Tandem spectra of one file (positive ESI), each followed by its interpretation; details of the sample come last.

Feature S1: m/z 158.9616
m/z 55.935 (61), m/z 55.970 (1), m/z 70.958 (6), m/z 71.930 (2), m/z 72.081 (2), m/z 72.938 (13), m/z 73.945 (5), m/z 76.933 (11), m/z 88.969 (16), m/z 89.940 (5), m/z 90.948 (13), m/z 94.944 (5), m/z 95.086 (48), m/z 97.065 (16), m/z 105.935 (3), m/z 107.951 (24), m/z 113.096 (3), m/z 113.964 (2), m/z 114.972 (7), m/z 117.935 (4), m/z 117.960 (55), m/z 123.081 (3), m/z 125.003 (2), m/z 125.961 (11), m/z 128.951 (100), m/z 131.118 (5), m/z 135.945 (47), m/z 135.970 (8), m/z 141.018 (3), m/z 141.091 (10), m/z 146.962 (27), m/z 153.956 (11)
Likely inorganic or metal-containing ion. Retention time: 262 s.

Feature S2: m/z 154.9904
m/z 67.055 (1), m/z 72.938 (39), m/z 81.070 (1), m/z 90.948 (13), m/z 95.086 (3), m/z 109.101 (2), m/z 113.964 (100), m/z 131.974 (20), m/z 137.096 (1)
Likely inorganic or metal-containing ion. Retention time: 228 s.

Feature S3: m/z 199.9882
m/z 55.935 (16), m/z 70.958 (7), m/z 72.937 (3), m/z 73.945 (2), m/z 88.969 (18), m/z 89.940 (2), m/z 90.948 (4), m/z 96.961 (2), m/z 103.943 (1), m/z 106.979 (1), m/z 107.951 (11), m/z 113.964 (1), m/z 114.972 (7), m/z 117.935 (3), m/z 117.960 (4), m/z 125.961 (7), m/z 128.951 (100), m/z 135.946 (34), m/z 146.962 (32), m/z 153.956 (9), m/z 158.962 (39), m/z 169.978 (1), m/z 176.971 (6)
Likely inorganic or metal-containing ion. Retention time: 247 s.

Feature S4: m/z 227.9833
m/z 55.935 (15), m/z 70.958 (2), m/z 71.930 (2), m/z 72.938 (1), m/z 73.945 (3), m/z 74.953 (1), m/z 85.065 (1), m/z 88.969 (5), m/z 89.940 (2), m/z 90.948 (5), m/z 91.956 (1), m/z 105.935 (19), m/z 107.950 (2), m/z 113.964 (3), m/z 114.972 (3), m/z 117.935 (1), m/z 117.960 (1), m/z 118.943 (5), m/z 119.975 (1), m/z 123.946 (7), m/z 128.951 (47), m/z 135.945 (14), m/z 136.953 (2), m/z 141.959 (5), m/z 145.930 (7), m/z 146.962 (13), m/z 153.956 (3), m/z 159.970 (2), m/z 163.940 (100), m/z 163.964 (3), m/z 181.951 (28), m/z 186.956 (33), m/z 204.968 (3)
Likely inorganic or metal-containing ion. Retention time: 259 s.

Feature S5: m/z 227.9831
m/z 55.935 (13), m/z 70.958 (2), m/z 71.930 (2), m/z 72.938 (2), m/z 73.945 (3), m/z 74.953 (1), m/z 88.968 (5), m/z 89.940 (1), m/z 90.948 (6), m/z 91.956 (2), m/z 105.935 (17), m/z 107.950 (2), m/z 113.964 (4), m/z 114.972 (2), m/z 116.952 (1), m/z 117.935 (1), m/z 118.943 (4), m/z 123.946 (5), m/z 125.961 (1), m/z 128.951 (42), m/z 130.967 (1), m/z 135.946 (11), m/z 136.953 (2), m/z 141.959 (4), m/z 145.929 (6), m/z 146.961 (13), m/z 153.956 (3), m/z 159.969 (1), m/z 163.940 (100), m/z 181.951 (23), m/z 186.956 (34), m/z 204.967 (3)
Likely inorganic or metal-containing ion. Retention time: 238 s.

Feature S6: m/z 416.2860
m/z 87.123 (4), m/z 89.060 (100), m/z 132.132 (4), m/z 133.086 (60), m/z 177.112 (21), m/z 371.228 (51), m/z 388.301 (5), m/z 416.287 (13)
C18H42NO9+; most likely C18H38O9 as [M+NH4]+. No structure assigned. Retention time: 244 s.
Peak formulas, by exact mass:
  m/z 416.287 C18H42NO9+ precursor
  m/z 371.228 C16H35O9+
  m/z 177.112 C8H17O4+
  m/z 89.060 C4H9O2+
Ranked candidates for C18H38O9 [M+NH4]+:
  0.41 3,6,9,12,15,18,21,24-octaoxahexacosan-1-ol, CCOCCOCCOCCOCCOCCOCCOCCOCCO
  0.59 none of these

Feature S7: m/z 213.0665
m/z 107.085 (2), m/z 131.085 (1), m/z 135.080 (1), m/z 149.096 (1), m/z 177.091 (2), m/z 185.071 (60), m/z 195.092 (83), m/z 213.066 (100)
The ion is C12H9N2O2+. This scan alone may not settle the call. Retention time: 246 s.

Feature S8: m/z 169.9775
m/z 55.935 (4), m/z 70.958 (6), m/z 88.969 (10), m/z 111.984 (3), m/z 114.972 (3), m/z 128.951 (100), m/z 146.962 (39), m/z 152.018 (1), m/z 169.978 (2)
Likely inorganic or metal-containing ion. Retention time: 236 s.

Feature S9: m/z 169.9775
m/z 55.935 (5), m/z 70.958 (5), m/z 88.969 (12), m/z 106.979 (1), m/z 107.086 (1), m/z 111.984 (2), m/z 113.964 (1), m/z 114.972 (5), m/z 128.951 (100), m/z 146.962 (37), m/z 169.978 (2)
Likely inorganic or metal-containing ion. Retention time: 262 s.

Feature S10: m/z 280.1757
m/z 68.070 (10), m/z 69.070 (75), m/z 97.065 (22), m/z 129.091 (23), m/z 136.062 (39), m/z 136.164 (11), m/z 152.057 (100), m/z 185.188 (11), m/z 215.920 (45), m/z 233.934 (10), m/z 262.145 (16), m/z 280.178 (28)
The ion is C12H26NO6+. This scan alone may not settle the call. Retention time: 262 s.

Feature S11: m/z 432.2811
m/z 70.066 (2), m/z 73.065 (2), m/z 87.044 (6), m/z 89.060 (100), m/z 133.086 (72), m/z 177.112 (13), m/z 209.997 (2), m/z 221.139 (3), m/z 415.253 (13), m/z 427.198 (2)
Likely Nonaethylene glycol, OCCOCCOCCOCCOCCOCCOCCOCCOCCO (C18H38O10, [M+NH4]+). Retention time: 264 s.
Peak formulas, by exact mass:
  m/z 415.253 C18H39O10+
  m/z 177.112 C8H17O4+ (piece *CCOCCOCCOCCO)
  m/z 89.060 C4H9O2+ (piece *CCOCCO)
  m/z 87.044 C4H7O2+
Ranked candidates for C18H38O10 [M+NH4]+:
  0.88 Nonaethylene glycol, OCCOCCOCCOCCOCCOCCOCCOCCOCCO
  0.12 none of these

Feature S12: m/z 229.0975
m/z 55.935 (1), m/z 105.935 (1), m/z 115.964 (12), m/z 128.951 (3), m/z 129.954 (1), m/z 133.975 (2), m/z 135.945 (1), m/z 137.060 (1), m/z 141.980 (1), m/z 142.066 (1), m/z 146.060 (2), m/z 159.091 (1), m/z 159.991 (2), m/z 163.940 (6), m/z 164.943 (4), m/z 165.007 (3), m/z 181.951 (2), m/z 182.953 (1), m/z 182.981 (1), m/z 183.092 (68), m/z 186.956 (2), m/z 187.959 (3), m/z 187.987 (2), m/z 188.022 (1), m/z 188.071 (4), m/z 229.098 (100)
The ion is C13H13N2O2+. This scan alone may not settle the call. Retention time: 228 s.
Peak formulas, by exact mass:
  m/z 229.098 C13H13N2O2+ precursor
  m/z 188.071 C11H10NO2+
  m/z 183.092 C12H11N2+
Ranked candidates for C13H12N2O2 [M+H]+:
  0.08 CC1=NC(C(=O)O)Cc2c1[nH]c1ccccc21
  0.03 CC1=NCC(C(=O)O)c2c1[nH]c1ccccc21
  0.03 1,2,10,10a-tetrahydrophenazine-1-carboxylic acid, O=C(O)C1CC=CC2=Nc3ccccc3NC21
  0.86 none of these

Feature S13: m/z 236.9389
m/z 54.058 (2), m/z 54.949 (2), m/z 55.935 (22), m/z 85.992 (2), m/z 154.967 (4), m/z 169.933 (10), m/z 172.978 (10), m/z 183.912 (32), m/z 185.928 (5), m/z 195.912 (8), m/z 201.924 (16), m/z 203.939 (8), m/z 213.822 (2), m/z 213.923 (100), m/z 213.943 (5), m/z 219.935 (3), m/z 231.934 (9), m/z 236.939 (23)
Likely inorganic or metal-containing ion. Retention time: 244 s.

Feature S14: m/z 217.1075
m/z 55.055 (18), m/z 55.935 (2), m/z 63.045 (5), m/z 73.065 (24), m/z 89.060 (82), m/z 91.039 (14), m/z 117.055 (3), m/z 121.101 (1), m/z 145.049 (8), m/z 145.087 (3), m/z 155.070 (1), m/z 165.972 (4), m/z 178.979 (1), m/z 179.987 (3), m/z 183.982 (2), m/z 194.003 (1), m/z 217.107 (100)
Precursor loses C6H10O5 to 55.055. Candidate ion formulas, none certain: C10H17O5+ (score 0.89, explains 79%). Top candidate: [M+H]+ of C10H16O5. Assuming C10H17O5+: fragment formulas: 145.087 C7H13O3+, 145.049 C6H9O4+, 91.039 C3H7O3+, 89.060 C4H9O2+, 73.065 C4H9O+, 63.045 C2H7O2+, 55.055 C4H7+. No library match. Retention time: 259 s.

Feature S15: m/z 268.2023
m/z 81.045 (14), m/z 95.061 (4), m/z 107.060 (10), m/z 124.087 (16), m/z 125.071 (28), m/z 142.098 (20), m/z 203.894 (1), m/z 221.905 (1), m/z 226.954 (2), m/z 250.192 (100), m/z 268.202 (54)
Tentatively CCCCCCCC(=O)NC(CO)Cc1cnc[nH]1 (C14H25N3O2, [M+H]+). Class: Fatty Acyls. Retention time: 264 s.
Peak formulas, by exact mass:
  m/z 268.202 C14H26N3O2+ precursor
  m/z 250.192 C14H24N3O+
  m/z 142.098 C6H12N3O+
  m/z 125.071 C6H9N2O+
  m/z 124.087 C6H10N3+
  m/z 107.060 C6H7N2+
  m/z 95.061 C5H7N2+
  m/z 81.045 C4H5N2+
Ranked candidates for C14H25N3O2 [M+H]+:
  0.63 CCCCCCCC(=O)NC(CO)Cc1cnc[nH]1
  0.37 none of these

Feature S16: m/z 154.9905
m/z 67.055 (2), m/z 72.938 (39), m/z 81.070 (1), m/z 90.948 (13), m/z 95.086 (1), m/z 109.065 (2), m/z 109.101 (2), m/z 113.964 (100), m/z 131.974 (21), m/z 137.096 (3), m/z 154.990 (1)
Likely inorganic or metal-containing ion. Retention time: 248 s.

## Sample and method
Instrument: Q Exactive
Study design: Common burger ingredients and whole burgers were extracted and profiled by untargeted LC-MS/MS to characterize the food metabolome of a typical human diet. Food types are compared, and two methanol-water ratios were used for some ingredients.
Material: Pickles
Extract: methanol-water 1:1
Method: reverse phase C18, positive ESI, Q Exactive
Title: Burger ingredients common human diet
Tags: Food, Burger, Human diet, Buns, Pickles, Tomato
